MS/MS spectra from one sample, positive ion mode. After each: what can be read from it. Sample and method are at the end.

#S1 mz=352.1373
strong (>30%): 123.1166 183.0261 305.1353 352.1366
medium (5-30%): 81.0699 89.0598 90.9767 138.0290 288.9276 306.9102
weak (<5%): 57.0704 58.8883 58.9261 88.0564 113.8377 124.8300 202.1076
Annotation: Small ions: 123.1166 C9H15+, 89.0598 C4H9O2+, 81.0699 C6H9+. Candidate ion formulas, none certain: C21H22NO2S+ 0.09. Retention time: 265 s.

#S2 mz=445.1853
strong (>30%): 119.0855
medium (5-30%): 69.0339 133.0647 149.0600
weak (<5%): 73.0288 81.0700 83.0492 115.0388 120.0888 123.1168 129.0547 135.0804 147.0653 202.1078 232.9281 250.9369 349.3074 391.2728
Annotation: Likely formula C24H28O8 ([M+H]+, ion C24H29O8+). Confidence 0.74. Retention time: 276 s.
Assigned peaks: 149.0600: C9H9O2+ | 147.0653: C6H11O4+ | 135.0804: C9H11O+ | 133.0647: C9H9O+ | 123.1168: C9H15+ | 119.0855: C9H11+ | 69.0339: C4H5O+

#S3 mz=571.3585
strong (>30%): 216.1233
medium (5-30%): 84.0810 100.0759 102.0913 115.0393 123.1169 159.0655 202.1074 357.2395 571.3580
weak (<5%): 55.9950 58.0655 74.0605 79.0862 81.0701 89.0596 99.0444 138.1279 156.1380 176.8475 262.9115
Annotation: Small ions: 123.1169 C9H15+, 115.0393 C5H7O3+, 102.0913 C5H12NO+, 100.0759 C5H10NO+, 84.0810 C5H10N+. Candidate ion formulas, none certain: C29H51N2O9+ 0.25. Retention time: 247 s.

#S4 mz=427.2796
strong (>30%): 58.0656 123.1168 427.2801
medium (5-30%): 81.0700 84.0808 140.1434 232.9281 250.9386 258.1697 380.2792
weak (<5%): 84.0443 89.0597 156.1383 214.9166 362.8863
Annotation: Likely formula C22H38N2O6 ([M+H]+, ion C22H39N2O6+). Confidence 0.75. Retention time: 285 s.
Assigned peaks: 427.2801: precursor | 258.1697: C13H24NO4+ (loss of C9H15NO2) | 140.1434: C9H18N+ | 123.1168: C9H15+ | 84.0808: C5H10N+ | 81.0700: C6H9+ | 58.0656: C3H8N+

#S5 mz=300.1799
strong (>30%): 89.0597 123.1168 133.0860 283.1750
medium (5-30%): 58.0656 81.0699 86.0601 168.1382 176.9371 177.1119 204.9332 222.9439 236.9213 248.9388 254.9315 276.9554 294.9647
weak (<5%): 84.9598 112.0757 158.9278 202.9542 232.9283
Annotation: Ion formula C15H26NO5+; adduct and structure open. A better scan would help confirm this. Confidence 0.97. Retention time: 251 s.
Assigned peaks: 177.1119: C8H17O4+ (loss of C7H9NO) | 168.1382: C10H18NO+ (loss of C5H8O4) | 133.0860: C6H13O3+ (loss of C9H13NO2) | 123.1168: C9H15+ (loss of C6H11NO5) | 89.0597: C4H9O2+ | 86.0601: C4H8NO+ | 81.0699: C6H9+ | 58.0656: C3H8N+

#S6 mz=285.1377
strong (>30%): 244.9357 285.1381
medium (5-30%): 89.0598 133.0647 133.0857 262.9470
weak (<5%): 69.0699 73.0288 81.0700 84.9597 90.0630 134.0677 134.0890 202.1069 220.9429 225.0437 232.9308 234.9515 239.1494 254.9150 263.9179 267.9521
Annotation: Small ions: 89.0598 C4H9O2+, 73.0288 C3H5O2+. Retention time: 280 s.

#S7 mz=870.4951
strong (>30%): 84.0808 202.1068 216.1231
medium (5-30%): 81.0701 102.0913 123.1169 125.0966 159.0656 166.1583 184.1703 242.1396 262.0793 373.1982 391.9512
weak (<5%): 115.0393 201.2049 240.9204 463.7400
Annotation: Small ions: 166.1583 C11H20N+, 125.0966 C8H13O+, 123.1169 C9H15+, 102.0913 C5H12NO+, 84.0808 C5H10N+, 81.0701 C6H9+. Retention time: 277 s.

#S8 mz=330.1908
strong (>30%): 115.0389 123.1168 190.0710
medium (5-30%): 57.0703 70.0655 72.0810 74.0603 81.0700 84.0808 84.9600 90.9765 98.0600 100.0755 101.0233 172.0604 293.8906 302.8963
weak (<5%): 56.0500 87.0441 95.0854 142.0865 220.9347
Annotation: Tentative composition C16H28NO6+. Confidence 0.70. Retention time: 277 s.
Assigned peaks: 190.0710: C7H12NO5+ (loss of C9H16O) | 172.0604: C7H10NO4+ (loss of C9H18O2) | 142.0865: C7H12NO2+ (loss of C9H16O4) | 123.1168: C9H15+ | 115.0389: C5H7O3+ | 101.0233: C4H5O3+ | 100.0755: C5H10NO+ | 98.0600: C5H8NO+ | 87.0441: C4H7O2+ | 84.0808: C5H10N+ | 81.0700: C6H9+ | 74.0603: C3H8NO+ | 72.0810: C4H10N+ | 70.0655: C4H8N+ | 57.0703: C4H9+ | 56.0500: C3H6N+

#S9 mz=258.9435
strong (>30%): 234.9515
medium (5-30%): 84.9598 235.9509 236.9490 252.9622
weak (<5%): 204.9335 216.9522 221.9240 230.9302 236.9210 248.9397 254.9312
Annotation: Reads as inorganic or metal-containing ion. Confidence 0.80. Retention time: 253 s.

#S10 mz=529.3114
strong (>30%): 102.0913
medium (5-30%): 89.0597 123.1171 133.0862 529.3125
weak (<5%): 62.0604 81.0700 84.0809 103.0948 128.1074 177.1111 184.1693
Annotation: Small ions: 133.0862 C6H13O3+, 123.1171 C9H15+, 102.0913 C5H12NO+, 89.0597 C4H9O2+. Retention time: 285 s.

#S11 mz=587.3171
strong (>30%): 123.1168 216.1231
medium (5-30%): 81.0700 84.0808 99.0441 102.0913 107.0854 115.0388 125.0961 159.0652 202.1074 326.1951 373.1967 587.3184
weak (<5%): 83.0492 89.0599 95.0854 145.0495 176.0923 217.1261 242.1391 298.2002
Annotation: Tentative composition C31H48NaO9+. This ion alone may not settle the call. Retention time: 254 s.

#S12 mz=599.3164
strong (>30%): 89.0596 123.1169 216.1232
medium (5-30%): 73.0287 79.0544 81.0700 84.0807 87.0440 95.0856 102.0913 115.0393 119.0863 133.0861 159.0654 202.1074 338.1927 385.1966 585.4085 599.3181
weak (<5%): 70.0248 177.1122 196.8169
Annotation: Small ions: 133.0861 C6H13O3+, 123.1169 C9H15+, 119.0863 C9H11+, 115.0393 C5H7O3+, 95.0856 C7H11+, 89.0596 C4H9O2+, 87.0440 C4H7O2+, 84.0807 C5H10N+, 81.0700 C6H9+, 79.0544 C6H7+, 73.0287 C3H5O2+. Candidate ion formulas, none certain: C29H47N2O11+ 0.14. Retention time: 268 s.

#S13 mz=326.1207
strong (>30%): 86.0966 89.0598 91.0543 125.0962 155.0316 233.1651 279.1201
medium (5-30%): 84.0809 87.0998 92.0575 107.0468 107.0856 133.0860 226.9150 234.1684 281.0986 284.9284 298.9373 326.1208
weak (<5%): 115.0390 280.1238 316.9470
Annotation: Likely formula C13H21NO7 ([M+Na]+, ion C13H21NNaO7+). A better scan would help confirm this. Confidence 0.79. Retention time: 249 s.
Assigned peaks: 326.1208: precursor | 281.0986: C12H18NaO6+ (loss of CH3NO) | 155.0316: C5H8NaO4+ (loss of C8H13NO3) | 133.0860: C6H13O3+ (loss of C7H8NNaO4) | 125.0962: C8H13O+ | 115.0390: C5H7O3+ | 107.0856: C8H11+ | 107.0468: C5H8NaO+ | 91.0543: C7H7+ | 89.0598: C4H9O2+ | 86.0966: C5H12N+ | 84.0809: C5H10N+

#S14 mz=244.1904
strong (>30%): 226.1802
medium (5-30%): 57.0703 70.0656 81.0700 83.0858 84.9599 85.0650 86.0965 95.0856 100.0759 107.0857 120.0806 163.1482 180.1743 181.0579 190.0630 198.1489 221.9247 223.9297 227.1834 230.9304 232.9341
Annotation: Tentatively N-Undecanoylglycine, CCCCCCCCCCC(=O)NCC(=O)O or a related isomer (C13H25NO3, [M+H]+). Likely class: Carboxylic acids and derivatives. Confidence 0.57. Retention time: 261 s.
Chance of each structure for C13H25NO3 [M+H]+: N-Undecanoylglycine, CCCCCCCCCCC(=O)NCC(=O)O 43% | not listed 57%
Assigned peaks: 226.1802: C13H24NO2+ (loss of H2O) | 198.1489: C11H20NO2+ (loss of C2H6O) | 180.1743: C12H22N+ (loss of CH2O2 + H2O) | 163.1482: C12H19+ (loss of CH7NO3) | 120.0806: C8H10N+ (loss of C5H16O3) | 107.0857: C8H11+ (loss of C5H15NO3) | 100.0759: C5H10NO+ (loss of C8H16O2) | 95.0856: C7H11+ (loss of C6H15NO3) | 86.0965: C5H12N+ (loss of C8H14O3) | 85.0650: C5H9O+ (loss of C8H17NO2) | 83.0858: C6H11+ (loss of C7H15NO3) | 81.0700: C6H9+ (loss of C7H17NO3) | 70.0656: C4H8N+ (loss of C9H18O3) | 57.0703: C4H9+ (loss of C9H17NO3)

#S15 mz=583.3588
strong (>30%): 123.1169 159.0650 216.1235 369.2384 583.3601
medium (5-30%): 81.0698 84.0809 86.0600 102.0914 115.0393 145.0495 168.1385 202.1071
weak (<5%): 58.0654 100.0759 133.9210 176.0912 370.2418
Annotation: Small ions: 168.1385 C10H18NO+, 123.1169 C9H15+, 115.0393 C5H7O3+, 102.0914 C5H12NO+, 86.0600 C4H8NO+, 84.0809 C5H10N+, 81.0698 C6H9+. Candidate ion formulas, none certain: C30H51N2O9+ 0.39. Retention time: 247 s.

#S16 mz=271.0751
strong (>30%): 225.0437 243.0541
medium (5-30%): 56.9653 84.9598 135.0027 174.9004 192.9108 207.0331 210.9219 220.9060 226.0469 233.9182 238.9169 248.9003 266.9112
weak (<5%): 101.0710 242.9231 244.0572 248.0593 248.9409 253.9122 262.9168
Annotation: Reads as siloxane background ion. Confidence 0.95. Retention time: 247 s.

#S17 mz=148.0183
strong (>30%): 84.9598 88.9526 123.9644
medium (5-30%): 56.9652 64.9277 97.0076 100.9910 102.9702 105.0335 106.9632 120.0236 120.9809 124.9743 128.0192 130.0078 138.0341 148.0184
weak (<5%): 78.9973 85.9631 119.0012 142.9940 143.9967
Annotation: Mass differences fit H2O to 130.0078, CO to 120.0236. Retention time: 257 s.

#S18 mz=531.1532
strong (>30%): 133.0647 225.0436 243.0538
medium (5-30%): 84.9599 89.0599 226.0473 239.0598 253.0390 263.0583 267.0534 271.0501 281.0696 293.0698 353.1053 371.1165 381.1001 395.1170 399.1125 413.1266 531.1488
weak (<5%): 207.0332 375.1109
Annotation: Mass differences fit C5H8O4 to 399.1125. Small ions: 89.0599 C4H9O2+. Retention time: 287 s.

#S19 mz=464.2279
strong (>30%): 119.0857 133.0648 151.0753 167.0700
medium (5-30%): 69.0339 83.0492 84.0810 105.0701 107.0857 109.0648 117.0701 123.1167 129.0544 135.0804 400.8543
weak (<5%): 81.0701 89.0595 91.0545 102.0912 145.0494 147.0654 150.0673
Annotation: Likely formula C24H30O8 ([M+NH4]+, ion C24H34NO8+). Confidence 0.89. Retention time: 286 s.
Chance of each structure for C24H30O8 [M+NH4]+: COc1ccc(C2OCC3OC(c4ccc(C)c(C)c4)OC(C(O)CO)C3O2)cc1OC 16% | COc1ccc(C2OC3COC(c4ccc(C)c(C)c4)OC3C(C(O)CO)O2)cc1OC 3% | not listed 81%
Assigned peaks: 167.0700: C9H11O3+ | 151.0753: C9H11O2+ | 147.0654: C6H11O4+ | 135.0804: C9H11O+ | 133.0648: C9H9O+ | 129.0544: C6H9O3+ | 123.1167: C9H15+ | 119.0857: C9H11+ | 117.0701: C9H9+ | 109.0648: C7H9O+ | 107.0857: C8H11+ | 105.0701: C8H9+ | 91.0545: C7H7+ | 89.0595: C4H9O2+ | 83.0492: C5H7O+ | 81.0701: C6H9+ | 69.0339: C4H5O+

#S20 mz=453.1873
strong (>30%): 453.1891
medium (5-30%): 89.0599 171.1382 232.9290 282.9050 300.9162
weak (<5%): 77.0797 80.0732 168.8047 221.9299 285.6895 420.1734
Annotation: Ion formula C24H30NaO7+; adduct and structure open. This ion alone may not settle the call. Retention time: 269 s.

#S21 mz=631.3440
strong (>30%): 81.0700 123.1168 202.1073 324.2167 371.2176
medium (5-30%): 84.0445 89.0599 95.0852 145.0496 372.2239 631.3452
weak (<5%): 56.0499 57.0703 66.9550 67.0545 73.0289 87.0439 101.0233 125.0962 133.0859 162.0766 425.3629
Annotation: Small ions: 123.1168 C9H15+, 95.0852 C7H11+, 89.0599 C4H9O2+, 84.0445 C4H6NO+, 81.0700 C6H9+. Candidate ion formulas, none certain: C30H51N2O12+ 0.11. Retention time: 273 s.

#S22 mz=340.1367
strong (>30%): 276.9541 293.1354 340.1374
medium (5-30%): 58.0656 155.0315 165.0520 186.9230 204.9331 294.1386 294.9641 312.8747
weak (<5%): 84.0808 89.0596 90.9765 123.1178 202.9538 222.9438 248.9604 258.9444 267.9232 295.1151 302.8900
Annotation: Tentative composition C14H23NNaO7+. Retention time: 291 s.

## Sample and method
Acquired on: Q Exactive
Study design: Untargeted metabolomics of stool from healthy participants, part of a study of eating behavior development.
Run type: blank
Method: C18 RP-UHPLC, Q Exactive, positive mode
Data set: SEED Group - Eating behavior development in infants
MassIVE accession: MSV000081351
